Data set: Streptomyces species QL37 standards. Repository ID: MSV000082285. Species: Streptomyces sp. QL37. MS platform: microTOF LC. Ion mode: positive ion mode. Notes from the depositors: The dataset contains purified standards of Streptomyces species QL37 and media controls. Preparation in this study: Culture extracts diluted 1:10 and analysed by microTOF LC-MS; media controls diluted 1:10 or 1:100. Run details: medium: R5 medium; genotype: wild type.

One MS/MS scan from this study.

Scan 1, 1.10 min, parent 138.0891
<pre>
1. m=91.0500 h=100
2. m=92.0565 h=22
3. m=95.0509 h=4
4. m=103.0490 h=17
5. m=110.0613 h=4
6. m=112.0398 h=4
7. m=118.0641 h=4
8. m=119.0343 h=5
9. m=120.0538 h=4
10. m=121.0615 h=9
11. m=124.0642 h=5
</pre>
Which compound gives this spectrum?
Ranked ion formulas (unconfirmed): C3H12N3O3+, score 0.54. The first would be C3H11N3O3 as [M+H]+. Under C3H12N3O3+: main product ions: 121.0615 C3H9N2O3+, 103.0490 C3H7N2O2+, 91.0500 C2H7N2O2+. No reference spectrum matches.
